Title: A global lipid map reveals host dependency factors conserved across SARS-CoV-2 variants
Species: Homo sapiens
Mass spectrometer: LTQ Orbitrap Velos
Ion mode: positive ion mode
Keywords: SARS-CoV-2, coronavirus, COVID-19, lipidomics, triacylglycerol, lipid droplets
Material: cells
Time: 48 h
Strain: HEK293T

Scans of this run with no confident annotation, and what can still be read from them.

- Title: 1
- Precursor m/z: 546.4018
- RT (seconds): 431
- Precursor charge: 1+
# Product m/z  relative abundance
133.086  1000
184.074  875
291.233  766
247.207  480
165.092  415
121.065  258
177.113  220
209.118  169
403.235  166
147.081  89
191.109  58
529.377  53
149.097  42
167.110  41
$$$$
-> Low-mass fragments fit 165.092 C10H13O2+, 133.086 C6H13O3+, 121.065 C8H9O+. Often a marker: 133.086 (polyethylene glycol unit); isomers are possible. Formula: undetermined. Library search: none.

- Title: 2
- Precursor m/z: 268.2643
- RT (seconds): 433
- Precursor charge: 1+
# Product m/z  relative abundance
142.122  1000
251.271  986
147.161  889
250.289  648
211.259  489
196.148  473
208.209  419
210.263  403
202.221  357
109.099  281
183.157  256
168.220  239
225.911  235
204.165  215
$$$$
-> Ion formula probably C17H34NO+. A better scan would help confirm this. Much of the strong signal is not assigned to this ion.

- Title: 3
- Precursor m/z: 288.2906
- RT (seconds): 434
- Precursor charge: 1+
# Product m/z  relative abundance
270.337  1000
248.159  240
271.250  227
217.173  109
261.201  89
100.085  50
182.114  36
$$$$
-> Ion formula probably C17H38NO2+. Much of the strong signal is not assigned to this ion.

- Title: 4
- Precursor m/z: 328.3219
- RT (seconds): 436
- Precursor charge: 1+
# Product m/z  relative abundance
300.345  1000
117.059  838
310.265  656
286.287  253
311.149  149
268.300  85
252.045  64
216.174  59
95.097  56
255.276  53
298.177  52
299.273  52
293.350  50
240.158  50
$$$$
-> Ion formula probably C20H42NO2+. Much of the strong signal is not assigned to this ion.

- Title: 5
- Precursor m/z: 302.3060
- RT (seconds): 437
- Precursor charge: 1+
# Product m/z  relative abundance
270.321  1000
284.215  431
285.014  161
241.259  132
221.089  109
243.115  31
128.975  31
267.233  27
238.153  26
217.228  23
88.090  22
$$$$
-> Ion formula probably C18H40NO2+. Much of the strong signal is not assigned to this ion.

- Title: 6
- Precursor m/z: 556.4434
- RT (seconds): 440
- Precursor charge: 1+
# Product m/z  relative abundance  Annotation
133.086  1000  C6H13O3+
177.113  348  C8H17O4+
117.091  118  C6H13O2+
97.101  65  C7H13+
221.138  63  C10H21O5+
257.248  58  C16H33O2+
371.228  51  C16H35O9+
131.070  40  C6H11O3+
113.132  39
239.148  36
169.195  34
99.117  34
301.270  29
111.117  28
$$$$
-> [M+NH4]+ of C28H58O9; a weak lead is Octaethylene glycol monododecyl ether, CCCCCCCCCCCCOCCOCCOCCOCCOCCOCCOCCOCCO or something close to it. Class: Organooxygen compounds. Estimated probability 0.69.
Ranked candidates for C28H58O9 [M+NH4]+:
- Octaethylene glycol monododecyl ether, CCCCCCCCCCCCOCCOCCOCCOCCOCCOCCOCCOCCO (0.69)
- none of these (0.31)

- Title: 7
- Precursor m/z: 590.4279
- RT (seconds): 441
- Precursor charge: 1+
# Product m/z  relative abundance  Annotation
133.086  1000
291.233  713  C19H31O2+
247.207  424  C17H27O+
165.091  312  C10H13O2+
177.113  234
121.065  221  C8H9O+
209.118  113  C12H17O3+
147.081  108  C10H11O+
447.264  60
131.071  60  C6H11O3+
335.260  58
149.096  54  C10H13O+
273.223  46  C19H29O+
167.107  45  C10H15O2+
$$$$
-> [M+NH4]+ of C31H56O9; a weak lead is CCCCCCCCCc1ccc(OCCOCCOCCOCCOCCOCCOCCOCCO)cc1 or something close to it. Estimated probability 0.52.
Ranked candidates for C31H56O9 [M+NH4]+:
- CCCCCCCCCc1ccc(OCCOCCOCCOCCOCCOCCOCCOCCO)cc1 (0.29)
- CCC(C)CCC(CC)c1ccc(OCCOCCOCCOCCOCCOCCOCCOCCO)cc1 (0.04)
- CCCCCCC(C)(C)c1ccc(OCCOCCOCCOCCOCCOCCOCCOCCO)cc1 (0.04)
- CCCCC(CCCC)c1ccc(OCCOCCOCCOCCOCCOCCOCCOCCO)cc1 (0.03)
- none of these (0.60)

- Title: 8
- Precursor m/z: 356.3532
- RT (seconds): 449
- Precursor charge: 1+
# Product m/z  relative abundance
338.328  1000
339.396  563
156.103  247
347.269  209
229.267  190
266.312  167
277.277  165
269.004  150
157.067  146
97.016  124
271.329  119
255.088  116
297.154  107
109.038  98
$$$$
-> Ion formula probably C22H46NO2+. Much of the strong signal is not assigned to this ion.

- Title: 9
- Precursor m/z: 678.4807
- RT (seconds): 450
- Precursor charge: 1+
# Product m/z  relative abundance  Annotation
133.086  1000  C6H13O3+
291.233  712  C19H31O2+
247.206  444  C17H27O+
177.113  314  C8H17O4+
147.081  171  C10H11O+
165.092  160  C10H13O2+
121.065  143  C8H9O+
131.071  112  C6H11O3+
149.097  106  C10H13O+
191.108  81  C12H15O2+
433.084  58
120.929  56
209.118  55  C12H17O3+
181.924  55
$$$$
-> [M+NH4]+ of C35H64O11; a weak lead is CCCCCCCCCc1ccc(OCCOCCOCCOCCOCCOCCOCCOCCOCCOCCO)cc1 or something close to it. Class: Phenol ethers. Estimated probability 0.52.
Ranked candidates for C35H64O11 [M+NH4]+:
- CCCCCCCCCc1ccc(OCCOCCOCCOCCOCCOCCOCCOCCOCCOCCO)cc1 (0.34)
- CC(C)CC(C)CC(C)c1ccc(OCCOCCOCCOCCOCCOCCOCCOCCOCCOCCO)cc1 (0.06)
- CCC(C)CCC(CC)c1ccc(OCCOCCOCCOCCOCCOCCOCCOCCOCCOCCO)cc1 (0.06)
- CCCCCCC(C)(C)c1ccc(OCCOCCOCCOCCOCCOCCOCCOCCOCCOCCO)cc1 (0.04)
- CC(C)CCCCCCc1ccc(OCCOCCOCCOCCOCCOCCOCCOCCOCCOCCO)cc1 (0.03)
- none of these (0.47)

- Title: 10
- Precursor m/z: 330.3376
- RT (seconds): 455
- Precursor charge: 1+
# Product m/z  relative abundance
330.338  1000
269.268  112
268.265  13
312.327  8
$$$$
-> Composition C20H44NO2+; not identified further. A better scan would help confirm this.

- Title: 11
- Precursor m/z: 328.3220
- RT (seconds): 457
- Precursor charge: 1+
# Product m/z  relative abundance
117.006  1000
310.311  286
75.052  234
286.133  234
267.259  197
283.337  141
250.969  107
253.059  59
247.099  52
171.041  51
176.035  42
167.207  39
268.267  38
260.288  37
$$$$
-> Ion formula probably C20H42NO2+. Much of the strong signal is not assigned to this ion.

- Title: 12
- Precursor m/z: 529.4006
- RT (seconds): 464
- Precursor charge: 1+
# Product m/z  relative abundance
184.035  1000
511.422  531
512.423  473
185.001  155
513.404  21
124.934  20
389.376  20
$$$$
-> Ion formula probably C32H53N2O4+. A better scan would help confirm this. Much of the strong signal is not assigned to this ion.

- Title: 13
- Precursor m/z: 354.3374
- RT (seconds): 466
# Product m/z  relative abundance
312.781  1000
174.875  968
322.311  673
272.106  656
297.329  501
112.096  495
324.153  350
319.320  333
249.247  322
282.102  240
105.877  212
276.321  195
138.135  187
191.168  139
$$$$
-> Ion formula probably C22H44NO2+. Much of the strong signal is not assigned to this ion.

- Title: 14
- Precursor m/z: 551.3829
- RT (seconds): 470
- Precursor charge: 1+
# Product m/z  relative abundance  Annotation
492.309  1000  C29H43NNaO4+
104.107  522  C5H14NO+
551.384  114  C32H52N2NaO4+ precursor
184.074  88  C10H11NNaO+
146.982  73
346.334  39
$$$$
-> Ion formula probably C32H52N2NaO4+. This ion alone may not settle the call. Estimated probability 0.76.

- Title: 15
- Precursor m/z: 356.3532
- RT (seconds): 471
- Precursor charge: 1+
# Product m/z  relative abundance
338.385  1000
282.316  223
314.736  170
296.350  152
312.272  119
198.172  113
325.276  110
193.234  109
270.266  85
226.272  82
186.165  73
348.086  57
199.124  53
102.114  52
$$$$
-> Ion C22H46NO2+, likely [M+H]+ of C22H45NO2; structure open. Much of the strong signal is not assigned to this ion.

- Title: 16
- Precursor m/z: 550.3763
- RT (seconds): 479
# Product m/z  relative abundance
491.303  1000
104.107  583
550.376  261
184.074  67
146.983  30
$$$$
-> Precursor loses C3H9N to 491.303. Low-mass fragments fit 104.107 C5H14NO+. Often a marker: 104.107 (choline); isomers are possible. Tentative formulas, best first: C31H52NO7+, score 0.17. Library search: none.

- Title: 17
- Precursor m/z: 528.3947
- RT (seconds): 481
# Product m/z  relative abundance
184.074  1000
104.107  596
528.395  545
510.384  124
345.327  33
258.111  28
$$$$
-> Precursor loses H2O to 510.384. Low-mass fragments fit 104.107 C5H14NO+. Often a marker: 104.107 (choline); isomers are possible. Formula: undetermined. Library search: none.

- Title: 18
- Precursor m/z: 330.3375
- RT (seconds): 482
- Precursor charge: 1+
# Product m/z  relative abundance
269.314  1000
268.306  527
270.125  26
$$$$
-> Composition C20H44NO2+; not identified further. Much of the strong signal is not assigned to this ion.

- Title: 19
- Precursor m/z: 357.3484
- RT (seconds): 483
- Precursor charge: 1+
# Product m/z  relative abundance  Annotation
296.296  1000  C19H38NO+
357.351  160  C21H45N2O2+ precursor
115.087  150  C5H11N2O+
147.113  60  C6H15N2O2+
268.265  56  C17H34NO+
130.087  51  C6H12NO2+
$$$$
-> Ion C21H45N2O2+, likely [M+H]+ of C21H44N2O2; structure open. Estimated probability 0.85.
Ranked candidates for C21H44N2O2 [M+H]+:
- 3-(hexadecanoylamino)-N,N-dimethylpropan-1-amine oxide, CCCCCCCCCCCCCCCC(=O)NCCC[N+](C)(C)[O-] (0.15)
- N-[3-(2-hydroxyethylamino)propyl]hexadecanamide, CCCCCCCCCCCCCCCC(=O)NCCCNCCO (0.07)
- none of these (0.78)

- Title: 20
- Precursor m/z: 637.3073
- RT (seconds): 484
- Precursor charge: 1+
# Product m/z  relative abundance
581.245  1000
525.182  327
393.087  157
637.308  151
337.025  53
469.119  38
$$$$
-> Precursor loses C4H8 to 581.245. Tentative formulas, best first: C28H46N4NaO11+, score 0.33. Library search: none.

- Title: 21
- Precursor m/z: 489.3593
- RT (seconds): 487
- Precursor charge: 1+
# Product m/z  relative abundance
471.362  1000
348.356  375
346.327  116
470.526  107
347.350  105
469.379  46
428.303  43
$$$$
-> Composition C30H49O5+; not identified further. A better scan would help confirm this. Much of the strong signal is not assigned to this ion.

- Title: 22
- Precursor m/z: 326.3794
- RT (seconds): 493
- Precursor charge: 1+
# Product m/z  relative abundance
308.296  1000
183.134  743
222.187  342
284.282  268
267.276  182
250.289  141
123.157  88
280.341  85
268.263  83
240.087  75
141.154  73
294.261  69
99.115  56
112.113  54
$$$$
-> Ion formula probably C22H48N+. A better scan would help confirm this. Much of the strong signal is not assigned to this ion.

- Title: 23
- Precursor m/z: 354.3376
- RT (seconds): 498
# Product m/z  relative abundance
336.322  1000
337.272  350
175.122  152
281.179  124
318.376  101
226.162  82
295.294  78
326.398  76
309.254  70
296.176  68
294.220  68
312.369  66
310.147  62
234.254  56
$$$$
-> Ion formula probably C22H44NO2+.

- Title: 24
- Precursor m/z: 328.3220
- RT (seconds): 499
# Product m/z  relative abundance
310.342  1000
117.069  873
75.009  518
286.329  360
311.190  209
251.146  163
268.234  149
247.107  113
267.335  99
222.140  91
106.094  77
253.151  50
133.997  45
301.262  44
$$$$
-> Ion formula probably C20H42NO2+. Much of the strong signal is not assigned to this ion.

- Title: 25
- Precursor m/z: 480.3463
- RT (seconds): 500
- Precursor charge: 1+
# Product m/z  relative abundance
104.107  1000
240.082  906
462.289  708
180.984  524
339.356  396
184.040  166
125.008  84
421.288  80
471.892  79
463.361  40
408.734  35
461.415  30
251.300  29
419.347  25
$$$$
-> Tentatively the lipid LPC O-16:1 (C24H50NO6P, [M+H]+).

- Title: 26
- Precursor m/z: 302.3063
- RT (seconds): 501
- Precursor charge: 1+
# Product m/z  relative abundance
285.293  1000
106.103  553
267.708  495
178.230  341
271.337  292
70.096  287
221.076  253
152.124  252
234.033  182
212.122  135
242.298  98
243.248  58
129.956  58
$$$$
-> Composition C18H40NO2+; not identified further. Much of the strong signal is not assigned to this ion.

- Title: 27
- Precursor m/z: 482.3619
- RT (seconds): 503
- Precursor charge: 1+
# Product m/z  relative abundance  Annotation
104.107  1000  C5H14NO+
482.362  485  C24H53NO6P+ precursor
184.074  155  C5H15NO4P+
125.000  32
$$$$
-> Probably LPC O-16:0, C24H52NO6P, as [M+H]+. Estimated probability 0.84.

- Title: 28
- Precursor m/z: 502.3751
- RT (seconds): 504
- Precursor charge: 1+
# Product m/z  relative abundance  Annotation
133.086  1000
291.233  713
165.092  666  C10H13O2+
121.065  417  C8H9O+
359.209  329  C18H31O7+
247.206  295  C17H27O+
209.117  253  C12H17O3+
443.256  252
177.113  249
459.248  178
104.107  147
271.152  111
264.269  80  C18H34N+
191.106  61
$$$$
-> [M+NH4]+ of C27H48O7; a weak lead is CCCCCCCCCc1ccc(OCCOCCOCCOCCOCCOCCO)cc1 or something close to it. Estimated probability 0.51.
Ranked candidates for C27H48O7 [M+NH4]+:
- CCCCCCCCCc1ccc(OCCOCCOCCOCCOCCOCCO)cc1 (0.34)
- CCCCCCC(C)(C)c1ccc(OCCOCCOCCOCCOCCOCCO)cc1 (0.20)
- none of these (0.46)

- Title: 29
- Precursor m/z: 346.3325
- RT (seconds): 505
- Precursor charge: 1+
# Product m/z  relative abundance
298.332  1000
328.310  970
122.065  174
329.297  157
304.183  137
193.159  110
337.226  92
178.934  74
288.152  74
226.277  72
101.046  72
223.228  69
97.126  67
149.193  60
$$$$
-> Ion formula probably C20H44NO3+. Much of the strong signal is not assigned to this ion.
